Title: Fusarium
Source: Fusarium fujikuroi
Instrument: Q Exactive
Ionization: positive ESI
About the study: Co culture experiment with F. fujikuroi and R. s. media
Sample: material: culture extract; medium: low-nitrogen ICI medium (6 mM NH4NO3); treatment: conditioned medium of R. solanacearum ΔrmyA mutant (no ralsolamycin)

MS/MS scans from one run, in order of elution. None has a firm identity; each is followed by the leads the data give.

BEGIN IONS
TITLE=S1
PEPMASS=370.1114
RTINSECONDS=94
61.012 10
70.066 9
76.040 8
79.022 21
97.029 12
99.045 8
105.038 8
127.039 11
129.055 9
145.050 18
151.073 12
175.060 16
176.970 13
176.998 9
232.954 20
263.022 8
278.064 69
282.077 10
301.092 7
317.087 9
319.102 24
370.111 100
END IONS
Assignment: Small ions: 129.055 C6H9O3+, 127.039 C6H7O3+, 99.045 C5H7O2+, 97.029 C5H5O2+, 76.040 C2H6NO2+.

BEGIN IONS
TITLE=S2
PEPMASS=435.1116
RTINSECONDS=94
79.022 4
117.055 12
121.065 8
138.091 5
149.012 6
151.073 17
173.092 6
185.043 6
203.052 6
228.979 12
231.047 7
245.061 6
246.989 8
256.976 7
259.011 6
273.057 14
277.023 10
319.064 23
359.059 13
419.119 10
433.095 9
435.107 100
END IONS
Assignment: Small ions: 173.092 C7H13N2O3+, 121.065 C8H9O+, 117.055 C5H9O3+.

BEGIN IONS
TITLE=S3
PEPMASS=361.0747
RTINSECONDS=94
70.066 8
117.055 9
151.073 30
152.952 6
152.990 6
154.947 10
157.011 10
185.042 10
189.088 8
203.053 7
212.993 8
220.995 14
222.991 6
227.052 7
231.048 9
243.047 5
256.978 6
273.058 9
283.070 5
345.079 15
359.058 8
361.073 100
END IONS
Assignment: Neutral losses: C6H8O6 to 185.042. Small ions: 117.055 C5H9O3+.

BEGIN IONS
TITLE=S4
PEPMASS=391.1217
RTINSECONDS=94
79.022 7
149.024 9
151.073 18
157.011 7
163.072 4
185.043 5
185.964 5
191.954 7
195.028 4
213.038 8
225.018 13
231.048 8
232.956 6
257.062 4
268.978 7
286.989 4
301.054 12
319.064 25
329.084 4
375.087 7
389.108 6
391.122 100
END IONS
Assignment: Unknown.

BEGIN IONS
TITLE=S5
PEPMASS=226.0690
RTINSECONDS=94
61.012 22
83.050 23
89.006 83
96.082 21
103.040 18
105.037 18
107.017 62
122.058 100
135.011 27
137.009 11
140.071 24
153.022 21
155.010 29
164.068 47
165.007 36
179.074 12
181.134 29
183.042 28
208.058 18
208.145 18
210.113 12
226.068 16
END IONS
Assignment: Ion formula C8H13NNaO5+; adduct and structure open. This ion alone may not settle the call. Some main peaks are unassigned, so the spectrum may be mixed.

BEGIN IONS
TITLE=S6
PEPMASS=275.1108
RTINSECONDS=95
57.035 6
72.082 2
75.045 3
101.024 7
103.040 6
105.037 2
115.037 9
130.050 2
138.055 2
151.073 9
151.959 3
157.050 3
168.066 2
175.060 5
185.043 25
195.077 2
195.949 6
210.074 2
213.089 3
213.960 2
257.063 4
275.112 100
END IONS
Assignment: Ion formula probably C10H20NaO7+. Possibly formed in the source.
Assigned peaks: 57.035 C3H5O+; 75.045 C3H7O2+; 101.024 C4H5O3+; 103.040 C4H7O3+; 115.037 C3H8NaO3+; 151.073 C7H12NaO2+; 157.050 C7H9O4+; 175.060 C7H11O5+; 185.043 C6H10NaO5+; 275.112 C10H20NaO7+ precursor

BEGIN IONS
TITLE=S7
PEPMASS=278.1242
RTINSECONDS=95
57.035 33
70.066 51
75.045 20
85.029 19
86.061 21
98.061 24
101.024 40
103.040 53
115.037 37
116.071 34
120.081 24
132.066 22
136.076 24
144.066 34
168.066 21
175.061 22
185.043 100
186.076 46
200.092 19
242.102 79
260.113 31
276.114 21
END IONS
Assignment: Ion formula probably C12H16N5O3+. This ion alone may not settle the call.
Assigned peaks: 57.035 C3H5O+; 70.066 C4H8N+; 75.045 C3H7O2+; 85.029 C4H5O2+; 86.061 C4H8NO+; 98.061 C5H8NO+; 101.024 C4H5O3+; 103.040 C4H7O3+; 116.071 C5H10NO2+; 120.081 C8H10N+; 132.066 C5H10NO3+; 136.076 C8H10NO+; 144.066 C6H10NO3+; 168.066 C8H10NO3+; 186.076 C6H10N4O3+•; 200.092 C7H12N4O3+•

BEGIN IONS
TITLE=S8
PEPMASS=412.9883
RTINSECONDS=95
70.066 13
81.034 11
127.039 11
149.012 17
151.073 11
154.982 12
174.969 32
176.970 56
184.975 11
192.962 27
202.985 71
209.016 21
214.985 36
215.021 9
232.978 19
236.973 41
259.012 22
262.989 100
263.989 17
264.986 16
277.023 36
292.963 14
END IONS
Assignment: Small ions: 127.039 C6H7O3+, 81.034 C5H5O+.

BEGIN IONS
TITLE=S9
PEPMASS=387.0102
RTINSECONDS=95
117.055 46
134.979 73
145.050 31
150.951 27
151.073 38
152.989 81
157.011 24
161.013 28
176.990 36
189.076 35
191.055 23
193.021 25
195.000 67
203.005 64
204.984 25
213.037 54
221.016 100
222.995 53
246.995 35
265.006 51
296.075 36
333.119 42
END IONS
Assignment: Small ions: 117.055 C5H9O3+.

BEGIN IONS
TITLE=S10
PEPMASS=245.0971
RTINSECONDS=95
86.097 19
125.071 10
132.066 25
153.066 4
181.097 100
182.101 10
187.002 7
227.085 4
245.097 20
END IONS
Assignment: Small ions: 132.066 C5H10NO3+, 125.071 C6H9N2O+, 86.097 C5H12N+. Possible markers: 86.097 (leucine or isoleucine immonium).

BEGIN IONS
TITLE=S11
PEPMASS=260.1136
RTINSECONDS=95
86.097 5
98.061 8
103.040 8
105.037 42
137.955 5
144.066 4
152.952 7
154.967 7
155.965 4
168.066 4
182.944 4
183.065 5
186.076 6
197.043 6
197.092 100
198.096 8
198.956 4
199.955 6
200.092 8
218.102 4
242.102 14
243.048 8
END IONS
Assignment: Small ions: 103.040 C4H7O3+, 98.061 C5H8NO+, 86.097 C5H12N+.

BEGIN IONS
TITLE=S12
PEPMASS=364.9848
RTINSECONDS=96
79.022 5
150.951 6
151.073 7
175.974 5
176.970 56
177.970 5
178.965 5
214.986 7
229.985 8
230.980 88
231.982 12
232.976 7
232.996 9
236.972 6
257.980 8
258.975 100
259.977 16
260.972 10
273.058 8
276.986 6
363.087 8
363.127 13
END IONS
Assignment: Reads as inorganic or metal-containing ion.

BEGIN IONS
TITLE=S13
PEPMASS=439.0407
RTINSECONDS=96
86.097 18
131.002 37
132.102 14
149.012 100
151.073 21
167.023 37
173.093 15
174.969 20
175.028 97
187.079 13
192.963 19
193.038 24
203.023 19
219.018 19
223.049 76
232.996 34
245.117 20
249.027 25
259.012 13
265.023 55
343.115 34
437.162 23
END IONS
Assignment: Small ions: 173.093 C7H13N2O3+, 86.097 C5H12N+. Possible markers: 86.097 (leucine or isoleucine immonium).

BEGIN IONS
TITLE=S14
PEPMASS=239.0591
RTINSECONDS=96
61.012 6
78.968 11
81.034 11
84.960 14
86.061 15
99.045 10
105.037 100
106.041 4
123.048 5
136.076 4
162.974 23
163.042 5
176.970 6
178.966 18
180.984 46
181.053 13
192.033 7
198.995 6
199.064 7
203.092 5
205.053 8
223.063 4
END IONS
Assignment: Small ions: 99.045 C5H7O2+, 86.061 C4H8NO+, 81.034 C5H5O+.

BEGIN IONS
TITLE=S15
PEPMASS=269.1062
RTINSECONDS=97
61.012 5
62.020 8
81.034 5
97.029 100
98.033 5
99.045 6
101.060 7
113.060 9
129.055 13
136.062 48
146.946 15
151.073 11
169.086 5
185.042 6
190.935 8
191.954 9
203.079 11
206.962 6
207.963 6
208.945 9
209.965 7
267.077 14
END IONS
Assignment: Small ions: 113.060 C6H9O2+, 101.060 C5H9O2+, 99.045 C5H7O2+, 97.029 C5H5O2+.

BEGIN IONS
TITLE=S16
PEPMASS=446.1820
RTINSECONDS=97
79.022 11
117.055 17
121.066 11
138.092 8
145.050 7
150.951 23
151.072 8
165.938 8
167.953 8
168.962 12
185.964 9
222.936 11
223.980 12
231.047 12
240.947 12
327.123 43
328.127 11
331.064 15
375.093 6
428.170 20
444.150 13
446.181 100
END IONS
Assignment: Small ions: 145.050 C6H9O4+, 138.092 C8H12NO+, 121.066 C8H9O+, 117.055 C5H9O3+.

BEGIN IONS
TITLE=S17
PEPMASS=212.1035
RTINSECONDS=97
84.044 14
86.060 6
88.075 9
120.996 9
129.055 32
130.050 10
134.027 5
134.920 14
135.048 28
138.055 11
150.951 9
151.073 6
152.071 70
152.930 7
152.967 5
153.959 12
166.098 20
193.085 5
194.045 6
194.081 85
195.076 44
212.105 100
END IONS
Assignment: Small ions: 166.098 C8H12N3O+, 138.055 C7H8NO2+, 130.050 C5H8NO3+, 129.055 C6H9O3+, 88.075 C4H10NO+, 86.060 C4H8NO+, 84.044 C4H6NO+. Possible markers: 84.044 (glutamate or glutamine fragment).

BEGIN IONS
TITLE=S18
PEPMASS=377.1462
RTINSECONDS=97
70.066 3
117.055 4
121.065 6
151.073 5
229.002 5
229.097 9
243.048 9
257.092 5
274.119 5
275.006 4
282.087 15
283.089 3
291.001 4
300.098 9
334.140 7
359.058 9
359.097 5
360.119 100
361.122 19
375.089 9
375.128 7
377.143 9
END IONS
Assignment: Ion formula probably C17H21N4O6+. This scan alone may not settle the call.
Assigned peaks: 117.055 C5H9O3+; 121.065 C8H9O+; 229.097 C13H13N2O2+; 257.092 C14H13N2O3+; 274.119 C14H16N3O3+; 282.087 C15H12N3O3+; 300.098 C15H14N3O4+; 334.140 C16H20N3O5+; 360.119 C17H18N3O6+; 377.143 C17H21N4O6+ precursor

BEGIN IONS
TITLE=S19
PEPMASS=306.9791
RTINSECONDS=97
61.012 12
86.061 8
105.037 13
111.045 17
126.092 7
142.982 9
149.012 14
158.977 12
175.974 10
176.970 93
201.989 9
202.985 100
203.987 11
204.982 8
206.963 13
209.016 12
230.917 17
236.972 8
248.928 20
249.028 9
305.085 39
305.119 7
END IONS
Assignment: Small ions: 86.061 C4H8NO+.

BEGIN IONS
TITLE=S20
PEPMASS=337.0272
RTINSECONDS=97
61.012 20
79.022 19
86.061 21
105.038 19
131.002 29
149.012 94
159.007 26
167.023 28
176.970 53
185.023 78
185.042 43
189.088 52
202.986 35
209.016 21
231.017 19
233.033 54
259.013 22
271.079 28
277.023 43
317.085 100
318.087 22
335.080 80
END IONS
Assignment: Small ions: 86.061 C4H8NO+.

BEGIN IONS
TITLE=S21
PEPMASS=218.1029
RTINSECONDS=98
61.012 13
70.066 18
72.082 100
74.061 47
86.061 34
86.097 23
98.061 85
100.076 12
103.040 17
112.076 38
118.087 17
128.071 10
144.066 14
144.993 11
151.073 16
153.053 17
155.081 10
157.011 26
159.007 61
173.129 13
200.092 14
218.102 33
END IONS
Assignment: Neutral losses: C5H8O4 to 86.061. Small ions: 144.066 C6H10NO3+, 128.071 C6H10NO2+, 118.087 C5H12NO2+, 112.076 C6H10NO+, 103.040 C4H7O3+, 100.076 C5H10NO+, 98.061 C5H8NO+, 86.097 C5H12N+, 86.061 C4H8NO+. Possible markers: 86.097 (leucine or isoleucine immonium).

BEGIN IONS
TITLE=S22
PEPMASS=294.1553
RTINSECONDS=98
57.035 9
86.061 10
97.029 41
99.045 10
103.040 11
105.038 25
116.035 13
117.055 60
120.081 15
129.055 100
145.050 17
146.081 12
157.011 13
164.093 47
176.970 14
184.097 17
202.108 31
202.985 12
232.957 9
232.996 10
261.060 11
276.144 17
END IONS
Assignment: Ion formula probably C12H24NO7+.
Assigned peaks: 57.035 C3H5O+; 86.061 C4H8NO+; 97.029 C5H5O2+; 99.045 C5H7O2+; 103.040 C4H7O3+; 116.035 C4H6NO3+; 117.055 C5H9O3+; 120.081 C8H10N+; 129.055 C6H9O3+; 145.050 C6H9O4+; 146.081 C6H12NO3+; 164.093 C6H14NO4+; 184.097 C9H14NO3+; 202.108 C9H16NO4+; 276.144 C12H22NO6+
